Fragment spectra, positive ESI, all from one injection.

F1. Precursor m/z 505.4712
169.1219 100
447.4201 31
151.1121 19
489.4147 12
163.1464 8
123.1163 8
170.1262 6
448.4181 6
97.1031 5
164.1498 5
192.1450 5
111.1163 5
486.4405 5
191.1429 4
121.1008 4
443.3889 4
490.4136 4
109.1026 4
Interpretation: Tentative composition C32H61N2O2+. This ion alone may not settle the call. Confidence 0.81. tR 1167 s.
Assigned peaks: m/z 111.1163 C8H15+ | m/z 121.1008 C9H13+ | m/z 123.1163 C9H15+ | m/z 151.1121 C10H15O+ | m/z 163.1464 C12H19+ | m/z 169.1219 C10H17O2+ | m/z 191.1429 C13H19O+ | m/z 447.4201 C30H55O2+ loss of C2H6N2 | m/z 448.4181 C29H54NO2+ loss of C3H7N

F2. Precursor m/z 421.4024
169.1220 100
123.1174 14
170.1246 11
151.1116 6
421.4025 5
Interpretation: Formula candidates: C28H53O2+ (score 0.78, explains 72%). Under C28H53O2+: assigned ions: 169.1220 C10H17O2+, 151.1116 C10H15O+, 123.1174 C9H15+. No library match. tR 1159 s.

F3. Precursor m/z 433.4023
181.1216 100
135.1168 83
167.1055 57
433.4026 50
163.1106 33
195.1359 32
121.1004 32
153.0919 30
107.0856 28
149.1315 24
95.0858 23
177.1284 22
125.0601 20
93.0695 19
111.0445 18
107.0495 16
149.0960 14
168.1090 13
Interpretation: Formula candidates: C29H53O2+ (score 0.67, explains 93%). Under C29H53O2+: assigned ions: 195.1359 C12H19O2+, 181.1216 C11H17O2+, 177.1284 C12H17O+, 167.1055 C10H15O2+, 163.1106 C11H15O+, 153.0919 C9H13O2+, 149.1315 C11H17+, 149.0960 C10H13O+, 135.1168 C10H15+, 125.0601 C7H9O2+, 121.1004 C9H13+, 111.0445 C6H7O2+, 107.0856 C8H11+, 107.0495 C7H7O+, 95.0858 C7H11+, 93.0695 C7H9+. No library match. tR 1166 s.

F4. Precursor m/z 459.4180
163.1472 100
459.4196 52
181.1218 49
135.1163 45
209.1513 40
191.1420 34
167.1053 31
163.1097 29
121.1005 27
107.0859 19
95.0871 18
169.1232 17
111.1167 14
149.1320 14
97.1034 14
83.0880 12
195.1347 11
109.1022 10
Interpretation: Formula candidates: C31H55O2+ (score 0.71, explains 82%). Under C31H55O2+: fragment formulas: 209.1513 C13H21O2+, 191.1420 C13H19O+, 181.1218 C11H17O2+, 169.1232 C10H17O2+, 167.1053 C10H15O2+, 163.1472 C12H19+, 163.1097 C11H15O+, 149.1320 C11H17+, 135.1163 C10H15+, 121.1005 C9H13+, 111.1167 C8H15+, 109.1022 C8H13+, 107.0859 C8H11+, 95.0871 C7H11+. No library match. tR 1161 s.

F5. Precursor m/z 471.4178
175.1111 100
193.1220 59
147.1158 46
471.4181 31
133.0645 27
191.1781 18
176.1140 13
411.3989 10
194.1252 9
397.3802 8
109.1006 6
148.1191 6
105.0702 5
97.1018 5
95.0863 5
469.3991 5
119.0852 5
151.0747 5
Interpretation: Formula candidates: C32H55O2+ (score 0.67, explains 85%). Under C32H55O2+: fragment formulas: 411.3989 C30H51+, 397.3802 C29H49+, 193.1220 C12H17O2+, 191.1781 C14H23+, 175.1111 C12H15O+, 151.0747 C9H11O2+, 147.1158 C11H15+, 133.0645 C9H9O+, 119.0852 C9H11+, 109.1006 C8H13+, 105.0702 C8H9+, 97.1018 C7H13+, 95.0863 C7H11+. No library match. tR 1160 s.

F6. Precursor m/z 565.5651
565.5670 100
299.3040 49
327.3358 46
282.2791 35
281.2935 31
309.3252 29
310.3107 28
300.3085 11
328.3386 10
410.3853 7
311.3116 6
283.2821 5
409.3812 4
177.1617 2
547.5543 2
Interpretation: Likely N-[2-(hexadecanoylamino)ethyl]octadecanamide, CCCCCCCCCCCCCCCCCC(=O)NCCNC(=O)CCCCCCCCCCCCCCC or a close isomer (C36H72N2O2, [M+H]+). Confidence 0.71. tR 1159 s.
Assigned peaks: m/z 281.2935 C18H37N2+ | m/z 282.2791 C18H36NO+ | m/z 299.3040 C18H39N2O+ | m/z 309.3252 C20H41N2+ | m/z 310.3107 C20H40NO+ | m/z 327.3358 C20H43N2O+ | m/z 409.3812 C25H49N2O2+ | m/z 565.5670 precursor
Structure candidates for C36H72N2O2 [M+H]+, most likely first: N-[2-(hexadecanoylamino)ethyl]octadecanamide, CCCCCCCCCCCCCCCCCC(=O)NCCNC(=O)CCCCCCCCCCCCCCC 0.71 | other 0.29

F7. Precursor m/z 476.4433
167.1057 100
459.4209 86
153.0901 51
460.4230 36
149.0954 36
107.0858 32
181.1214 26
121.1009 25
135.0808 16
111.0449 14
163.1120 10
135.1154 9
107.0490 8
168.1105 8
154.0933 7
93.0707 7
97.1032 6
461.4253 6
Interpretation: Formula candidates: C31H58NO2+ (score 0.68, explains 89%). If right, neutral C31H57NO2, [M+H]+. Under C31H58NO2+: peaks explained: 459.4209 C31H55O2+, 181.1214 C11H17O2+, 167.1057 C10H15O2+, 163.1120 C11H15O+, 153.0901 C9H13O2+, 149.0954 C10H13O+, 135.1154 C10H15+, 135.0808 C9H11O+, 121.1009 C9H13+, 111.0449 C6H7O2+, 107.0858 C8H11+, 107.0490 C7H7O+, 93.0707 C7H9+. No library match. tR 1169 s.

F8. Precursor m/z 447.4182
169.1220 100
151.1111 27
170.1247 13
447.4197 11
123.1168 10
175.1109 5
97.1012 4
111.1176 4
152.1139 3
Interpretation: Formula candidates: C30H55O2+ (score 0.68, explains 77%). Under C30H55O2+: assigned ions: 175.1109 C12H15O+, 169.1220 C10H17O2+, 151.1111 C10H15O+, 123.1168 C9H15+, 97.1012 C7H13+. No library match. tR 1160 s.

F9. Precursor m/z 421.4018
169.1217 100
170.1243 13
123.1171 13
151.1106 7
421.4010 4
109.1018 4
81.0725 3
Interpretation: Formula candidates: C28H53O2+ (score 0.70, explains 74%). Under C28H53O2+: fragments: 169.1217 C10H17O2+, 151.1106 C10H15O+, 123.1171 C9H15+. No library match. tR 1157 s.

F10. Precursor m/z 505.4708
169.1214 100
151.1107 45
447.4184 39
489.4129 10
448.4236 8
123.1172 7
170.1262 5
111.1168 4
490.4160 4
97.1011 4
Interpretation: Tentative composition C32H61N2O2+. This ion alone may not settle the call. Confidence 0.60. tR 1162 s.
Assigned peaks: m/z 111.1168 C8H15+ | m/z 123.1172 C9H15+ | m/z 151.1107 C10H15O+ | m/z 169.1214 C10H17O2+ | m/z 447.4184 C30H55O2+ loss of C2H6N2

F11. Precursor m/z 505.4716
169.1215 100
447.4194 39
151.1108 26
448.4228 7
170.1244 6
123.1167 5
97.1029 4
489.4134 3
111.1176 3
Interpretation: Tentative composition C32H61N2O2+. This ion alone may not settle the call. Confidence 0.80. tR 1170 s.
Assigned peaks: m/z 97.1029 C7H13+ | m/z 123.1167 C9H15+ | m/z 151.1108 C10H15O+ | m/z 169.1215 C10H17O2+ | m/z 447.4194 C30H55O2+ loss of C2H6N2

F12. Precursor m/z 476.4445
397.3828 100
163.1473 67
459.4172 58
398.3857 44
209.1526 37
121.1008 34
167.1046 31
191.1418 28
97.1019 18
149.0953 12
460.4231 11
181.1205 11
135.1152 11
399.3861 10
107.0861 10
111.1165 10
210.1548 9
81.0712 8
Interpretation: Precursor loses NH3 to 459.4172. Formula candidates: C31H58NO2+ (score 0.90, explains 94%). Under C31H58NO2+: assigned ions: 459.4172 C31H55O2+, 397.3828 C29H49+, 209.1526 C13H21O2+, 191.1418 C13H19O+, 181.1205 C11H17O2+, 167.1046 C10H15O2+, 163.1473 C12H19+, 149.0953 C10H13O+, 135.1152 C10H15+, 121.1008 C9H13+, 111.1165 C8H15+, 107.0861 C8H11+, 97.1019 C7H13+, 81.0712 C6H9+. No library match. tR 1161 s.

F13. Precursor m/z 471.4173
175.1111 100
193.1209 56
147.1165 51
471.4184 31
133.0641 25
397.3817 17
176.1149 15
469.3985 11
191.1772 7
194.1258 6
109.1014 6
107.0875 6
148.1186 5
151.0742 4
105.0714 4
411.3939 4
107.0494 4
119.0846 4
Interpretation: Formula candidates: C32H55O2+ (score 0.63, explains 81%). Under C32H55O2+: fragments: 411.3939 C30H51+, 397.3817 C29H49+, 193.1209 C12H17O2+, 191.1772 C14H23+, 175.1111 C12H15O+, 151.0742 C9H11O2+, 147.1165 C11H15+, 133.0641 C9H9O+, 109.1014 C8H13+, 105.0714 C8H9+. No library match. tR 1161 s.

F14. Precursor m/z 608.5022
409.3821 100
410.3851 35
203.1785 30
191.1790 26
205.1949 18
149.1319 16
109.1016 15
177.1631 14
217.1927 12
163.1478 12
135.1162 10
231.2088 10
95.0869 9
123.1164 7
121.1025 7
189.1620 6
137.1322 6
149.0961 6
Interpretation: C40H66NO3+; most likely C40H62O3 as [M+NH4]+. No structure assigned. Class: Prenol lipids. Confidence 0.82. tR 1164 s.
Assigned peaks: m/z 95.0869 C7H11+ | m/z 109.1016 C8H13+ | m/z 121.1025 C9H13+ | m/z 123.1164 C9H15+ | m/z 135.1162 C10H15+ | m/z 137.1322 C10H17+ | m/z 149.0961 C10H13O+ | m/z 149.1319 C11H17+ | m/z 163.1478 C12H19+ | m/z 177.1631 C13H21+ | m/z 189.1620 C14H21+ | m/z 191.1790 C14H23+ | m/z 203.1785 C15H23+ | m/z 205.1949 C15H25+ | m/z 217.1927 C16H25+ | m/z 231.2088 C17H27+ | m/z 409.3821 C30H49+

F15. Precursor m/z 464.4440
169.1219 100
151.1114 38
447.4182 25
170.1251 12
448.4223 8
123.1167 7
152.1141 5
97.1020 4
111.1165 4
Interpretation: Tentative composition C30H58NO2+. Confidence 0.51. tR 1162 s.
Assigned peaks: m/z 123.1167 C9H15+ | m/z 151.1114 C10H15O+ | m/z 169.1219 C10H17O2+ | m/z 447.4182 C30H55O2+ loss of NH3

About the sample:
Source: Euphorbia milii
MS platform: Maxis II q-TOF
Preparation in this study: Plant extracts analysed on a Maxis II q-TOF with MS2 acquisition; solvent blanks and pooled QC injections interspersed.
Material: stem
Data set: Various plant parts
